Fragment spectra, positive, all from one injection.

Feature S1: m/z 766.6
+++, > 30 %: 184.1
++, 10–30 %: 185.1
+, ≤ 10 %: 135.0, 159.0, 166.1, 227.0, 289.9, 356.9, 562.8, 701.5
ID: Tentative composition C44H81NO7P+. This scan alone may not settle the call. Eluted at 8.8 min.

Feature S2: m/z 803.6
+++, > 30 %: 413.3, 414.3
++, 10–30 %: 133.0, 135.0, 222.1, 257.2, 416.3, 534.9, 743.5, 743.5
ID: Tentative composition C48H76NaO8+. Another ion of the same compound would help confirm this. Eluted at 9.2 min.

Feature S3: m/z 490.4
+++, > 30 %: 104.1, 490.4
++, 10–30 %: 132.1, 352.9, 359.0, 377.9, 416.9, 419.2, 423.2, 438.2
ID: Tentative composition C26H52NO7+. This scan alone may not settle the call. Eluted at 6.4 min.

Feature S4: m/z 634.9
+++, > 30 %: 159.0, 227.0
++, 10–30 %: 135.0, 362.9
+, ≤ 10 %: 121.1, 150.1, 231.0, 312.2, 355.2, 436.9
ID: Likely inorganic or metal-containing ion. This scan alone may not settle the call. Eluted at 10.4 min.

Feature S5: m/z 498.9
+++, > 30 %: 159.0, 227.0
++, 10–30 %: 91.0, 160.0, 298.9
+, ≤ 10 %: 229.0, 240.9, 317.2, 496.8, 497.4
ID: Likely inorganic or metal-containing ion. Eluted at 12.1 min.

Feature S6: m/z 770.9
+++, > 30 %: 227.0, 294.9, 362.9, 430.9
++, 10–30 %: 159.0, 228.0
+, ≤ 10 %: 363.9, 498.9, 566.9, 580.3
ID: Probably not a sample metabolite as such: salt cluster ion, C11H7O18F6Na10+. This scan alone may not settle the call. Eluted at 11.6 min.

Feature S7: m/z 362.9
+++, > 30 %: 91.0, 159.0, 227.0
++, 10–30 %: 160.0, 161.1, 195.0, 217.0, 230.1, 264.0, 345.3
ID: Likely inorganic or metal-containing ion. This scan alone may not settle the call. Eluted at 11.5 min.

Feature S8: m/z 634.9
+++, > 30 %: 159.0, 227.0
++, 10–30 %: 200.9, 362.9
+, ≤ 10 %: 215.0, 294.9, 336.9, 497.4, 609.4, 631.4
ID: Likely inorganic or metal-containing ion. This scan alone may not settle the call. Eluted at 9.8 min.

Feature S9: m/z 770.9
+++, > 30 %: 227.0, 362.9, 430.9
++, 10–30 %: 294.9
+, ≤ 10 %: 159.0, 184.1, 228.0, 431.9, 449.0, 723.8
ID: Probably not a sample metabolite as such: salt cluster ion, C11H7O18F6Na10+. This scan alone may not settle the call. Eluted at 12.2 min.

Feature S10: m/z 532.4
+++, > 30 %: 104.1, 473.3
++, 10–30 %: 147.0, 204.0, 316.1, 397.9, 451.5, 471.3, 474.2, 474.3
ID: Tentative composition C26H56NNaO6P+. This scan alone may not settle the call. Eluted at 7.0 min.

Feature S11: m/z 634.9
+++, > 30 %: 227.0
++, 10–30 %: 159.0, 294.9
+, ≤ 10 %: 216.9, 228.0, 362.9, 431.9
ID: Likely inorganic or metal-containing ion. Eluted at 12.6 min.

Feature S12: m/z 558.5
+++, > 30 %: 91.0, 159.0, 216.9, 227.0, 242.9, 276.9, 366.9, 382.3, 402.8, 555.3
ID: Tentative composition C34H65NNaO3+. Another ion of the same compound would help confirm this. Eluted at 10.7 min.

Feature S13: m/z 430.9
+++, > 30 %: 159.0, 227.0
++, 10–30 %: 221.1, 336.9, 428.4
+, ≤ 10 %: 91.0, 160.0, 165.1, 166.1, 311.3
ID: Likely inorganic or metal-containing ion. This scan alone may not settle the call. Eluted at 10.9 min.

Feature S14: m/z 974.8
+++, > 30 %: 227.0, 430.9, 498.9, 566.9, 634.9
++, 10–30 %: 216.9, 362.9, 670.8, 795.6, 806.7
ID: Tentative composition C63H108NO6+. Eluted at 10.0 min.

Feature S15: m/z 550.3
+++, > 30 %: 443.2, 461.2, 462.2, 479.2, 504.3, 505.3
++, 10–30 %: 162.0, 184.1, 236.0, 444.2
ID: Tentative composition C26H40N5O8+. The call may need more than this one scan. Eluted at 7.0 min.

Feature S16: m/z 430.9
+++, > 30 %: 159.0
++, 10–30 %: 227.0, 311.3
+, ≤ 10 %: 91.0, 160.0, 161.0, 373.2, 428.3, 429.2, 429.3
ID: Likely inorganic or metal-containing ion. This scan alone may not settle the call. Eluted at 12.6 min.

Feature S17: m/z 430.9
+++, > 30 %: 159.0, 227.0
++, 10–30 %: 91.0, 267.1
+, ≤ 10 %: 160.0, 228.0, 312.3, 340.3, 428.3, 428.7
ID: Likely inorganic or metal-containing ion. Eluted at 11.5 min.

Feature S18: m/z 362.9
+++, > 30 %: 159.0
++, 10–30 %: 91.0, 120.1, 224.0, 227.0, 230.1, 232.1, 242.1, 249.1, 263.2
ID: Likely inorganic or metal-containing ion. This scan alone may not settle the call. Eluted at 12.0 min.

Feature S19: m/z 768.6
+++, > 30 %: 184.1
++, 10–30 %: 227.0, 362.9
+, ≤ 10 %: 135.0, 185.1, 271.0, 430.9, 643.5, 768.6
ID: Tentatively the lipid PC O-36:4 (C44H82NO7P, [M+H]+). This scan alone may not settle the call. Eluted at 9.9 min.

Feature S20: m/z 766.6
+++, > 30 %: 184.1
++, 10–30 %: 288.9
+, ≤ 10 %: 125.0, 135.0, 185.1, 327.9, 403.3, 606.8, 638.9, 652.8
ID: Tentative composition C44H81NO7P+. This scan alone may not settle the call. Eluted at 7.7 min.

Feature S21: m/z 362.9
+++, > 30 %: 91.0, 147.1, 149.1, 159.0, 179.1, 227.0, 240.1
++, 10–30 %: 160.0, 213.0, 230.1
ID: Likely inorganic or metal-containing ion. This scan alone may not settle the call. Eluted at 10.9 min.

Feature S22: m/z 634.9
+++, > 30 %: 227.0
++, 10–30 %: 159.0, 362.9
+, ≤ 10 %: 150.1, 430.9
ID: Likely inorganic or metal-containing ion. This scan alone may not settle the call. Eluted at 12.0 min.

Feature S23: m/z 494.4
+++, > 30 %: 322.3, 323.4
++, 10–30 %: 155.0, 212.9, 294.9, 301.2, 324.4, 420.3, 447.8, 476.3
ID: Ion formula C25H53NO6P+; adduct and structure open. This scan alone may not settle the call. Eluted at 7.6 min.

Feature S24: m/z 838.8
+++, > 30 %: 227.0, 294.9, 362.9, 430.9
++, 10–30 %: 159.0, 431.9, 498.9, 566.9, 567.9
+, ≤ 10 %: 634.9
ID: Probably not a sample metabolite as such: salt cluster ion, C12H12O24Na13+. This scan alone may not settle the call. Eluted at 12.2 min.

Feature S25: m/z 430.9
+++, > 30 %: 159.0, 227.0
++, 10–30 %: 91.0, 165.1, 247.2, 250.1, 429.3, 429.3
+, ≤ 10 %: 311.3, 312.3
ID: Likely inorganic or metal-containing ion. This scan alone may not settle the call. Eluted at 10.4 min.

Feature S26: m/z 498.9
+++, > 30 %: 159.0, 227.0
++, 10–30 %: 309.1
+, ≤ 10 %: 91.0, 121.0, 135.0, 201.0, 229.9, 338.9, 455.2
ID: Likely inorganic or metal-containing ion. This scan alone may not settle the call. Eluted at 10.8 min.

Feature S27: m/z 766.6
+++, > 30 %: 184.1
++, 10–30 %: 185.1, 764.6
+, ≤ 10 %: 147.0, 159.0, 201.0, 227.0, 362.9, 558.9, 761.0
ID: Tentative composition C44H81NO7P+. Class: Glycerophospholipids. Eluted at 9.4 min.

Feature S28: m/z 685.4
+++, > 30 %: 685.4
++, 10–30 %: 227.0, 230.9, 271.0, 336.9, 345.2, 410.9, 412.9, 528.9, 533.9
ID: Tentative composition C42H63NaO4P+. Another ion of the same compound would help confirm this. Eluted at 11.8 min.

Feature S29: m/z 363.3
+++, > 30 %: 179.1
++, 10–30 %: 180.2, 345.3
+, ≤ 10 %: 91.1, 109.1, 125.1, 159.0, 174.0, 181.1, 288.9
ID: Tentative composition C23H39O3+. This scan alone may not settle the call. Eluted at 8.0 min.

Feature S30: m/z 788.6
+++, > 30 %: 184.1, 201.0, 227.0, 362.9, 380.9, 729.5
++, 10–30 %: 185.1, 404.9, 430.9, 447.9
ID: Tentative composition C44H80NNaO7P+. Another ion of the same compound would help confirm this. Eluted at 9.4 min.

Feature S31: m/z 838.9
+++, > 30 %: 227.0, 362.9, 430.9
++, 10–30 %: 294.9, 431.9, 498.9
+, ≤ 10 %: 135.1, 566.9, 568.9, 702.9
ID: Probably not a sample metabolite as such: salt cluster ion, C12H12O24Na13+. This scan alone may not settle the call. Eluted at 11.6 min.

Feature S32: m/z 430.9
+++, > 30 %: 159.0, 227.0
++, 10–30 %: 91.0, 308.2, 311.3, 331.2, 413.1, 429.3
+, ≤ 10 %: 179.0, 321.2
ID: Likely inorganic or metal-containing ion. This scan alone may not settle the call. Eluted at 9.3 min.

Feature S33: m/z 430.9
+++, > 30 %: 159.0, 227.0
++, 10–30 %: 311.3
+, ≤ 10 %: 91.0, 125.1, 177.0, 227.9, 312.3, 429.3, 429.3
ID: Likely inorganic or metal-containing ion. This scan alone may not settle the call. Eluted at 12.0 min.

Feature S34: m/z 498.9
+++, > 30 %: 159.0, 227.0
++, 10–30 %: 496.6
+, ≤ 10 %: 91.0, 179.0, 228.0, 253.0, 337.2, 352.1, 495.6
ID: Likely inorganic or metal-containing ion. Eluted at 11.5 min.

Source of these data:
Species: Acropora yongei
Acquired on: maXis
Study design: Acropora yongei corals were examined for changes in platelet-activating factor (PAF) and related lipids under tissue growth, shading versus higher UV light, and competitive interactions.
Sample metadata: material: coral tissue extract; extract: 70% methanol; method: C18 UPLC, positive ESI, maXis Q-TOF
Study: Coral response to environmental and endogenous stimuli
Keywords: coral, bleaching, growth, ontogeny
